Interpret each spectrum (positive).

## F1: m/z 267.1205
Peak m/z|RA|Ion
99.044|2|C5H7O2+ (C7H13NaO3 lost)
101.059|1|C5H9O2+ (C7H11NaO3 lost)
109.064|1|C7H9O+ (C5H11NaO4 lost)
123.080|1|
125.059|1|C7H9O2+ (C5H11NaO3 lost)
199.026|1|
207.099|3|C10H16NaO3+ (C2H4O2 lost)
209.079|4|C9H14NaO4+ (C3H6O lost)
209.117|2|C12H17O3+ (H3NaO2 lost)
231.136|1|
245.011|12|
249.110|1|C12H18NaO4+ (H2O lost)
249.146|2|
267.119|100|C12H20NaO5+ precursor
ID: C12H20NaO5+; most likely C12H20O5 as [M+Na]+. No structure assigned. A better scan would help confirm this. RT = 1.2 min

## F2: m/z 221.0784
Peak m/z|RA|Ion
83.049|9|C5H7O+ (C5H7NaO3 lost)
97.065|22|C6H9O+ (C4H5NaO3 lost)
99.044|10|C5H7O2+ (C5H7NaO2 lost)
125.060|22|C7H9O2+ (C3H5NaO2 lost)
137.060|7|C8H9O2+ (C2H5NaO2 lost)
139.075|8|C8H11O2+ (C2H3NaO2 lost)
143.070|25|C7H11O3+ (C3H3NaO lost)
149.069|10|
161.060|11|C10H9O2+ (H5NaO2 lost)
163.075|7|C10H11O2+ (H3NaO2 lost)
175.076|10|
179.070|10|C10H11O3+ (H3NaO lost)
193.086|8|
221.078|100|C10H14NaO4+ precursor
ID: Best ion formula, uncertain: C10H14NaO4+. RT = 1.2 min.
Possible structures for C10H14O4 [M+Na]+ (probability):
  10% 3,4-diacetylhexane-2,5-dione, CC(=O)C(C(C)=O)C(C(C)=O)C(C)=O
  90% something else

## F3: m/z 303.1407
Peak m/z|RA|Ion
89.023|33|C3H5O3+
95.049|26|C6H7O+
99.044|20|C5H7O2+
104.107|44|
123.044|43|C7H7O2+ (C5H17NaO5 lost)
125.060|18|C7H9O2+ (C5H15NaO5 lost)
137.060|59|C8H9O2+ (C4H15NaO5 lost)
139.039|22|C7H7O3+ (C5H17NaO4 lost)
147.044|17|C9H7O2+ (C3H17NaO5 lost)
151.039|98|C8H7O3+ (C4H17NaO4 lost)
181.086|22|C10H13O3+ (C2H11NaO4 lost)
251.092|21|
269.102|20|
303.141|100|C12H24NaO7+ precursor
ID: Best ion formula, uncertain: C12H24NaO7+. This ion alone may not settle the call. RT = 1.2 min

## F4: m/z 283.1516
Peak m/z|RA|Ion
89.060|2|C4H9O2+ (C9H15NaO3 lost)
95.049|2|C6H7O+ (C7H17NaO4 lost)
99.044|3|C5H7O2+ (C8H17NaO3 lost)
107.085|1|C8H11+ (C5H13NaO5 lost)
109.065|2|C7H9O+ (C6H15NaO4 lost)
133.086|1|C6H13O3+ (C7H11NaO2 lost)
183.100|2|C10H15O3+ (C3H9NaO2 lost)
205.121|1|
223.094|19|C10H16NaO4+ (C3H8O lost)
224.098|2|
225.076|4|
225.110|3|C10H18NaO4+ (C3H6O lost)
265.142|4|C13H22NaO4+ (H2O lost)
283.151|100|C13H24NaO5+ precursor
ID: C13H24NaO5+; most likely C13H24O5 as [M+Na]+. No structure assigned. RT = 1.2 min

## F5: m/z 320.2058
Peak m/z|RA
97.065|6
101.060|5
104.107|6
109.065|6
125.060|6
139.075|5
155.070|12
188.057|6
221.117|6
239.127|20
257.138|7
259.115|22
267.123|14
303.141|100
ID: Best ion formula, uncertain: C15H30NO6+. This ion alone may not settle the call. Some main peaks are unassigned, so the spectrum may be mixed. RT = 1.2 min

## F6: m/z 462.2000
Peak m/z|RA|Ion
69.034|22|C4H5O+
81.034|25|C5H5O+
85.028|13|C4H5O2+
99.044|23|C5H7O2+
129.055|100|C6H9O3+
133.065|60|C9H9O+
167.070|44|C9H11O3+
173.060|11|C11H9O2+
187.076|9|C12H11O2+
205.086|27|C12H13O3+
235.097|33|C13H15O4+
247.097|11|C14H15O4+
265.106|26|C14H17O5+ (C6H15NO6 lost)
265.138|7|
ID: C20H32NO11+; most likely C20H28O11 as [M+NH4]+. No structure assigned. RT = 1.2 min

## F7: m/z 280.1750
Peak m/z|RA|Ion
81.070|21|C6H9+ (C6H17NO6 lost)
83.049|16|C5H7O+ (C7H19NO5 lost)
86.060|100|
87.044|84|C4H7O2+ (C8H19NO4 lost)
89.060|26|C4H9O2+ (C8H17NO4 lost)
97.065|16|C6H9O+ (C6H17NO5 lost)
99.044|26|C5H7O2+ (C7H19NO4 lost)
107.086|16|C8H11+ (C4H15NO6 lost)
109.065|22|C7H9O+ (C5H17NO5 lost)
123.044|19|C7H7O2+ (C5H19NO4 lost)
123.080|14|
149.023|21|
219.057|40|
280.176|45|C12H26NO6+ precursor
ID: Best ion formula, uncertain: C12H26NO6+. RT = 1.2 min

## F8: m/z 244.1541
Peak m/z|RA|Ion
85.029|22|C4H5O2+ (C8H17NO2 lost)
95.049|33|C6H7O+ (C6H15NO3 lost)
99.044|20|C5H7O2+ (C7H15NO2 lost)
109.065|31|C7H9O+ (C5H13NO3 lost)
123.080|18|
137.060|17|
140.047|61|C7H8O3+•
149.096|22|C10H13O+ (C2H9NO3 lost)
151.075|18|C9H11O2+ (C3H11NO2 lost)
155.070|100|C8H11O3+ (C4H11NO lost)
165.055|20|
181.049|61|
193.049|24|
207.065|25|
ID: C12H22NO4+; most likely C12H18O4 as [M+NH4]+. No structure assigned. RT = 1.2 min

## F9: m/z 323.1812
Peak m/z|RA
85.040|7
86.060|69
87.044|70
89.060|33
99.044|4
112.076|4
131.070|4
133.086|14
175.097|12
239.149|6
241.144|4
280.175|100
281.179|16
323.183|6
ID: Precursor loses HNCO to 280.175. Fragments with one fitting formula: 89.060 C4H9O2+, 87.044 C4H7O2+, 86.060 C4H8NO+, 85.040 C3H5N2O+. Candidate ion formulas, none certain: C13H27N2O7+ (score 0.34, explains 89%). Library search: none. RT = 1.3 min

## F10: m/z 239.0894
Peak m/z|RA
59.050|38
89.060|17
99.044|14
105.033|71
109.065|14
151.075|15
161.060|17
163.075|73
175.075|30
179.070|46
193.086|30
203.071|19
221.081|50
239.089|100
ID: Fragments with one fitting formula: 89.060 C4H9O2+, 59.050 C3H7O+. Formula: undetermined. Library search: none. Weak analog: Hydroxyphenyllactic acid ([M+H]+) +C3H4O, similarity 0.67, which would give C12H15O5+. RT = 1.3 min

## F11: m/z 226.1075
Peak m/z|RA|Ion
71.049|6|C4H7O+ (C7H9NO3 lost)
85.065|7|C5H9O+ (C6H7NO3 lost)
95.049|7|C6H7O+ (C5H9NO3 lost)
99.044|12|C5H7O2+ (C6H9NO2 lost)
107.085|8|C8H11+ (C3H5NO4 lost)
109.065|14|C7H9O+ (C4H7NO3 lost)
109.101|9|C8H13+ (C3H3NO4 lost)
121.101|6|
123.080|10|
125.096|6|
126.055|64|C6H8NO2+ (C5H8O2 lost)
149.096|13|C10H13O+ (CH3NO3 lost)
151.075|11|C9H11O2+ (C2H5NO2 lost)
226.107|100|C11H16NO4+ precursor
ID: C11H16NO4+; most likely C11H15NO4 as [M+H]+. No structure assigned. A better scan would help confirm this. RT = 1.3 min

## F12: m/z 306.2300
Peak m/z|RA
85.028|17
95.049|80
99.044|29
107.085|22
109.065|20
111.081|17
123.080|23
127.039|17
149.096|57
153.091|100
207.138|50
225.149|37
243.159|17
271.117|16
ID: Fragments with one fitting formula: 85.028 C4H5O2+. Formula: undetermined. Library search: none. RT = 1.3 min

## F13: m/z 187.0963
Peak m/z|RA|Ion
81.070|35|C6H9+ (C3H6O4 lost)
85.065|12|C5H9O+ (C4H6O3 lost)
95.085|42|C7H11+ (C2H4O4 lost)
97.065|15|C6H9O+ (C3H6O3 lost)
99.080|34|C6H11O+ (C3H4O3 lost)
105.070|13|C8H9+ (CH6O4 lost)
109.065|14|C7H9O+ (C2H6O3 lost)
123.080|100|
127.039|28|C6H7O3+ (C3H8O lost)
127.075|27|C7H11O2+ (C2H4O2 lost)
141.091|38|C8H13O2+ (CH2O2 lost)
151.075|39|C9H11O2+ (2 H2O lost)
155.034|57|
169.086|26|C9H13O3+ (H2O lost)
ID: C9H15O4+; most likely C9H14O4 as [M+H]+. No structure assigned. RT = 1.3 min

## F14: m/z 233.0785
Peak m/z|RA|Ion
87.044|26|C4H7O2+ (C7H7NaO2 lost)
95.049|37|C6H7O+ (C5H7NaO3 lost)
99.044|71|C5H7O2+ (C6H7NaO2 lost)
109.065|30|C7H9O+ (C4H5NaO3 lost)
127.075|22|C7H11O2+ (C4H3NaO2 lost)
151.076|35|C9H11O2+ (C2H3NaO2 lost)
153.091|28|C9H13O2+ (C2HNaO2 lost)
155.071|24|C8H11O3+ (C3H3NaO lost)
179.070|28|C10H11O3+ (CH3NaO lost)
179.106|22|
181.086|39|C10H13O3+ (CHNaO lost)
197.081|36|C10H13O4+ (CHNa lost)
199.097|30|
233.079|100|C11H14NaO4+ precursor
ID: Best ion formula, uncertain: C11H14NaO4+. A better scan would help confirm this. RT = 1.3 min

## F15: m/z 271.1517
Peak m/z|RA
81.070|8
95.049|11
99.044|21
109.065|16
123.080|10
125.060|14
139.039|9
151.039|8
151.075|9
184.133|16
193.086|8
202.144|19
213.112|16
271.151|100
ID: Fragments with one fitting formula: 81.070 C6H9+. Formula: undetermined. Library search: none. RT = 1.3 min

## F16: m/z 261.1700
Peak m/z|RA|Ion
95.049|100|C6H7O+ (C7H18O4 lost)
98.975|28|
99.044|14|C5H7O2+ (C8H18O3 lost)
109.065|26|C7H9O+ (C6H16O4 lost)
116.986|30|
123.080|13|
127.075|14|C7H11O2+ (C6H14O3 lost)
134.996|20|
149.096|21|C10H13O+ (C3H12O4 lost)
151.075|21|
153.091|49|
203.059|15|
209.117|17|C12H17O3+ (CH8O2 lost)
215.059|18|
ID: Best ion formula, uncertain: C13H25O5+. RT = 1.3 min

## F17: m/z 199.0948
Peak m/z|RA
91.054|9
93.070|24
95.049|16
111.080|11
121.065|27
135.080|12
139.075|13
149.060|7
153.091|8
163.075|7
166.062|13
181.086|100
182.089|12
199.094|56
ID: Fragments with one fitting formula: 93.070 C7H9+, 91.054 C7H7+. Formula: undetermined. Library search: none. RT = 1.3 min

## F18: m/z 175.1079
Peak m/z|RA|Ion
58.029|7|C2H4NO+ (C5H11NO2 lost)
73.040|9|C2H5N2O+ (C5H10O2 lost)
101.035|100|C3H5N2O2+ (C4H10O lost)
101.071|4|C4H9N2O+ (C3H6O2 lost)
104.071|6|C4H10NO2+ (C3H5NO lost)
129.066|20|C5H9N2O2+ (C2H6O lost)
141.091|10|
175.108|23|C7H15N2O3+ precursor
ID: C7H15N2O3+; most likely C7H14N2O3 as [M+H]+. No structure assigned. RT = 1.4 min.
Possible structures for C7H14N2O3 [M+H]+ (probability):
  34% 4,5-diethoxyimidazolidin-2-one, CCOC1NC(=O)NC1OCC
  66% something else

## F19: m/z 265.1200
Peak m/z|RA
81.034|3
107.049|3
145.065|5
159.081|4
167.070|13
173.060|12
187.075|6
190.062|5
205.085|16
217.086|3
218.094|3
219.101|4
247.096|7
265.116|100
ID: Formula: undetermined. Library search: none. RT = 1.4 min

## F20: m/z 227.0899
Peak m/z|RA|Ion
95.049|43|C6H7O+ (C5H8O4 lost)
99.044|46|C5H7O2+ (C6H8O3 lost)
109.065|79|C7H9O+ (C4H6O4 lost)
109.101|47|C8H13+ (C3H2O5 lost)
123.080|56|
125.060|40|C7H9O2+ (C4H6O3 lost)
126.055|100|
149.096|52|C10H13O+ (CH2O4 lost)
151.075|62|C9H11O2+ (C2H4O3 lost)
151.112|38|
165.091|59|C10H13O2+ (CH2O3 lost)
183.101|66|C10H15O3+ (CO2 lost)
193.086|33|
227.090|64|C11H15O5+ precursor
ID: C11H15O5+; most likely C11H14O5 as [M+H]+. No structure assigned. A better scan would help confirm this. RT = 1.4 min

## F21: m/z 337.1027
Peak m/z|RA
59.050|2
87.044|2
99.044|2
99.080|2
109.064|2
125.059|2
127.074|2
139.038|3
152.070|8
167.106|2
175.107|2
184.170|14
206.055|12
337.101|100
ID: Fragments with one fitting formula: 87.044 C4H7O2+, 59.050 C3H7O+. Formula: undetermined. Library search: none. RT = 1.4 min

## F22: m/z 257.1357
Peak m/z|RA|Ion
95.049|23|C6H7O+ (C5H15NaO4 lost)
99.044|25|C5H7O2+ (C6H15NaO3 lost)
104.071|14|
109.065|14|C7H9O+ (C4H13NaO4 lost)
111.044|12|C6H7O2+ (C5H15NaO3 lost)
111.080|12|C7H11O+ (C4H11NaO4 lost)
125.060|12|C7H9O2+ (C4H13NaO3 lost)
135.080|14|C9H11O+ (C2H11NaO4 lost)
137.096|10|C9H13O+ (C2H9NaO4 lost)
139.075|13|C8H11O2+ (C3H11NaO3 lost)
179.107|16|C11H15O2+ (H7NaO3 lost)
239.126|14|C11H20NaO4+ (H2O lost)
241.107|11|
257.136|100|C11H22NaO5+ precursor
ID: Best ion formula, uncertain: C11H22NaO5+. A better scan would help confirm this. RT = 1.4 min

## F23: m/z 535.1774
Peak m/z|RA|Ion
116.042|5|
139.039|5|C7H7O3+
140.069|8|
175.107|7|
181.050|58|C9H9O4+
212.032|4|
265.116|25|
373.126|31|C18H22NaO7+ (C6H10O5 lost)
374.129|7|
535.178|100|C24H32NaO12+ precursor
ID: Best ion formula, uncertain: C24H32NaO12+. A better scan would help confirm this. RT = 1.4 min

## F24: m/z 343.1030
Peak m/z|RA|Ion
81.034|9|C5H5O+
85.028|5|C4H5O2+
87.044|6|C4H7O2+
105.033|15|C7H5O+
140.047|7|
155.070|6|C8H11O3+ (C7H8O6 lost)
163.075|23|C10H11O2+ (C5H8O7 lost)
181.049|100|C9H9O4+ (C6H10O5 lost)
182.053|10|
325.091|5|C15H17O8+ (H2O lost)
ID: Tentatively COc1cc(C(=O)OCC2OC(O)C(O)C(O)C2O)cc(OC)c1O or a related isomer (C15H20O10, [M+H-H2O]+). Class: Tannins. RT = 1.4 min.
Possible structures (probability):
  55% COc1cc(C(=O)OCC2OC(O)C(O)C(O)C2O)cc(OC)c1O as [M+H-H2O]+
  9% Benzoic acid + 1O, 2MeO, O-Hex, COc1cc(C(=O)OC2OC(CO)C(O)C(O)C2O)cc(OC)c1O as [M+H-H2O]+
  3% COc1cc2cc(OC)c1OC1OC(COC2=O)C(O)C(O)C1O as [M+H]+
  33% something else

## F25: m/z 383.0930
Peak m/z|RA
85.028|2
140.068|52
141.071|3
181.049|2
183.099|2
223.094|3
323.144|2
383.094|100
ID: The ion is C15H20NaO10+. A better scan would help confirm this. RT = 1.4 min

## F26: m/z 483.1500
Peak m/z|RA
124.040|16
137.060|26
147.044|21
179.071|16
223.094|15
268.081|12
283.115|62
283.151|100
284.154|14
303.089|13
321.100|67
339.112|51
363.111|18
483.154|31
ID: Precursor loses C6H12O6 to 303.089. Fragments with one fitting formula: 124.040 C6H6NO2+. Formula: undetermined. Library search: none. RT = 1.5 min

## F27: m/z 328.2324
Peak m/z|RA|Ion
89.060|100|C4H9O2+
90.063|5|
133.086|70|C6H13O3+ (C8H21NO4 lost)
177.112|25|C8H17O4+ (C6H17NO3 lost)
195.123|5|C8H19O5+ (C6H15NO2 lost)
239.149|5|C10H23O6+ (C4H11NO lost)
283.175|78|C12H27O7+ (C2H7N lost)
284.178|12|
328.234|5|C14H34NO7+ precursor
ID: [M+NH4]+ of C14H30O7; best candidate, uncertain: CCOCCOCCOCCOCCOCCOCCO. Class: Organooxygen compounds. RT = 1.5 min.
Possible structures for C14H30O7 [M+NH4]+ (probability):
  63% CCOCCOCCOCCOCCOCCOCCO
  37% something else

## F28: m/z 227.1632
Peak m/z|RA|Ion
71.049|27|C4H7O+ (C9H16O2 lost)
99.044|40|C5H7O2+ (C8H16O lost)
107.086|29|C8H11+ (C5H12O3 lost)
109.065|30|C7H9O+ (C6H14O2 lost)
109.101|68|C8H13+ (C5H10O3 lost)
111.044|33|C6H7O2+ (C7H16O lost)
123.080|46|
125.060|71|C7H9O2+ (C6H14O lost)
125.096|65|
149.096|27|C10H13O+ (C3H10O2 lost)
151.112|49|C10H15O+ (C3H8O2 lost)
153.055|100|
167.070|34|
209.154|36|C13H21O2+ (H2O lost)
ID: C13H23O3+; most likely C13H22O3 as [M+H]+. No structure assigned. RT = 1.5 min

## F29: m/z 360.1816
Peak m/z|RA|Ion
85.028|7|C4H5O2+
87.044|6|C4H7O2+
104.107|11|
105.034|22|C7H5O+
123.044|5|C7H7O2+
129.018|11|C5H5O4+
140.047|5|
155.070|6|C8H11O3+
163.076|62|C10H11O2+ (C10H15NO3 lost)
167.072|5|
181.050|100|C9H9O4+ (C11H17NO lost)
185.081|5|C9H13O4+ (C11H13NO lost)
199.061|5|C9H11O5+ (C11H15N lost)
ID: C20H26NO5+; most likely C20H22O5 as [M+NH4]+. No structure assigned. RT = 1.5 min.
Possible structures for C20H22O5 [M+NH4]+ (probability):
  9% Di(propylene glycol) dibenzoate, CC(COCC(C)OC(=O)c1ccccc1)OC(=O)c1ccccc1
  4% 2-(2-benzoyloxypropoxy)propyl benzoate, CC(COC(=O)c1ccccc1)OCC(C)OC(=O)c1ccccc1
  4% 3-(3-benzoyloxypropoxy)propyl benzoate, O=C(OCCCOCCCOC(=O)c1ccccc1)c1ccccc1
  83% something else

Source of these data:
Sample origin: Homo sapiens
MS platform: Q Exactive
Time: day 5
Method: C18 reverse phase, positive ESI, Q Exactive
Material: oral cavity swab
Extract: ethanol-water (9:1)
